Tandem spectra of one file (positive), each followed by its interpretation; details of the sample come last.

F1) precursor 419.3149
strong (>30%): 149.023 [C8H5O3+] 85.100 [C6H13+] 127.148 [C9H19+] 71.084 [C5H11+]
medium (5-30%): 150.027
weak (<5%): 167.034 [C8H7O4+] 293.176 86.104 275.165 128.151
Annotation: Likely Diisononyl phthalate, CC(C)CCCCCCOC(=O)c1ccccc1C(=O)OCCCCCCC(C)C or a close isomer (C26H42O4, [M+H]+). Class: Benzene and substituted derivatives. It comes off at 19.5 min.
Possible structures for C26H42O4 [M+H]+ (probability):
- Diisononyl phthalate, CC(C)CCCCCCOC(=O)c1ccccc1C(=O)OCCCCCCC(C)C, p=0.75
- Bis(3,5,5-trimethylhexyl) phthalate, CC(CCOC(=O)c1ccccc1C(=O)OCCC(C)CC(C)(C)C)CC(C)(C)C, p=0.08
- other, p=0.17

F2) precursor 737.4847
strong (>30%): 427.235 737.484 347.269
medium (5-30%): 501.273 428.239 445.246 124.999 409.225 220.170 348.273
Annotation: Candidate ion formulas, none certain: C40H70N2O8P+ 0.14. It comes off at 19.2 min.

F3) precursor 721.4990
strong (>30%): 549.488 550.492
medium (5-30%): 95.085 [C7H11+] 81.069 [C6H9+] 109.101 [C8H13+] 83.085 [C6H11+] 121.101 97.101 [C7H13+] 135.117 [C10H15+] 551.494
Annotation: Ion formula C38H74O10P+; adduct and structure open. Class: Glycerophospholipids. It comes off at 19.5 min.

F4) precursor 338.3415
strong (>30%): 338.342 [C22H44NO+ (precursor)]
medium (5-30%): 83.085 [C6H11+] 321.315 [C22H41O+] 97.100 [C7H13+] 95.085 [C7H11+] 69.069 [C5H9+] 303.305 81.069 [C6H9+] 100.075 [C5H10NO+] 121.101
Annotation: Likely formula C22H43NO ([M+H]+, ion C22H44NO+). Class: Fatty Acyls. It comes off at 19.1 min.

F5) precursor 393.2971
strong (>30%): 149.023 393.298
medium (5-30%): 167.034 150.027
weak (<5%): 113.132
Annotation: Likely formula C22H42O4 ([M+Na]+, ion C22H42NaO4+). It comes off at 18.8 min.

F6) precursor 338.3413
strong (>30%): 338.342 [C22H44NO+ (precursor)]
medium (5-30%): 83.084 [C6H11+] 97.100 [C7H13+] 321.316 95.085 [C7H11+] 100.076 [C5H10NO+] 93.069 [C7H9+] 69.069 [C5H9+] 107.085 [C8H11+] 109.100 [C8H13+]
Annotation: Likely formula C22H43NO ([M+H]+, ion C22H44NO+). Class: Fatty Acyls. It comes off at 19.3 min.

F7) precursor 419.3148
strong (>30%): 149.023 [C8H5O3+]
medium (5-30%): 127.148 [C9H19+] 85.100 [C6H13+] 71.084 167.033 [C8H7O4+] 150.026
weak (<5%): 293.174 [C17H25O4+] 86.104
Annotation: Likely Diisononyl phthalate, CC(C)CCCCCCOC(=O)c1ccccc1C(=O)OCCCCCCC(C)C or a close isomer (C26H42O4, [M+H]+). Class: Benzene and substituted derivatives. It comes off at 19.4 min.
Possible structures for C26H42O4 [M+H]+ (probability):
- Diisononyl phthalate, CC(C)CCCCCCOC(=O)c1ccccc1C(=O)OCCCCCCC(C)C, p=0.74
- Bis(3,5,5-trimethylhexyl) phthalate, CC(CCOC(=O)c1ccccc1C(=O)OCCC(C)CC(C)(C)C)CC(C)(C)C, p=0.08
- other, p=0.18

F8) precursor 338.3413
strong (>30%): 338.342 [C22H44NO+ (precursor)]
medium (5-30%): 83.085 [C6H11+] 321.315 [C22H41O+] 97.100 [C7H13+] 95.085 [C7H11+] 69.069 [C5H9+] 121.101 114.091 [C6H12NO+] 81.069 [C6H9+] 303.305
Annotation: Likely formula C22H43NO ([M+H]+, ion C22H44NO+). Class: Fatty Acyls. It comes off at 19.1 min.

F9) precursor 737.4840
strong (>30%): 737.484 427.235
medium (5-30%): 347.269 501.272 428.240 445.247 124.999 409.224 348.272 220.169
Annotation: Candidate ion formulas, none certain: C40H70N2O8P+ 0.19. It comes off at 19.0 min.

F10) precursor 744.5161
strong (>30%): 575.503 [C37H67O4+] 576.506
medium (5-30%): 95.085 [C7H11+] 195.003 744.515 [C40H75NO9P+ (precursor)] 109.101 [C8H13+] 81.069 [C6H9+] 83.085 [C6H11+] 121.100 97.100 [C7H13+]
Annotation: Ion formula probably C40H75NO9P+. It comes off at 19.4 min.

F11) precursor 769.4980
strong (>30%): 195.003 [C3H9NaO6P+] 769.498 [C40H75NaO10P+ (precursor)]
medium (5-30%): 575.507
weak (<5%): 121.100 97.100 197.080
Annotation: Likely formula C40H75O10P ([M+Na]+, ion C40H75NaO10P+). Class: Glycerophospholipids. It comes off at 19.4 min.

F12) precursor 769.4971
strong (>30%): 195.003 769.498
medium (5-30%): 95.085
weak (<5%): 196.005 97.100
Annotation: Ion formula C40H75NaO10P+; adduct and structure open. This scan alone may not settle the call. It comes off at 19.1 min.

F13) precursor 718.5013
strong (>30%): 718.501 [C38H73NO9P+ (precursor)] 549.488 [C35H65O4+] 577.482 [C36H65O5+]
medium (5-30%): 95.085 [C7H11+] 550.491 223.206 155.107 [C9H15O2+] 109.101 [C8H13+] 141.128 [C9H17O+] 237.222
Annotation: Probably PS O-32:2, C38H72NO9P, as [M+H]+. It comes off at 19.3 min.

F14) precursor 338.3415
strong (>30%): 338.342 [C22H44NO+ (precursor)]
medium (5-30%): 321.315 [C22H41O+] 83.085 [C6H11+] 97.100 [C7H13+] 95.085 [C7H11+] 100.075 [C5H10NO+] 69.069 114.091 [C6H12NO+] 303.304 [C22H39+] 97.064 [C6H9O+]
Annotation: Likely formula C22H43NO ([M+H]+, ion C22H44NO+). Class: Fatty Acyls. It comes off at 19.1 min.

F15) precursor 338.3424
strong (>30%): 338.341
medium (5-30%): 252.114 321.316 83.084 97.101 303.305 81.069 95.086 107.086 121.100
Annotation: Ion formula C22H44NO+; adduct and structure open. It comes off at 18.8 min.

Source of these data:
Organism: Pseudoalteromonas
Instrument: impact II
Run details: extract: dried (lyophilized) material; material: bacterial culture from coral isolate
Tags: microbeMAAST, Burkholderia, Virbrio
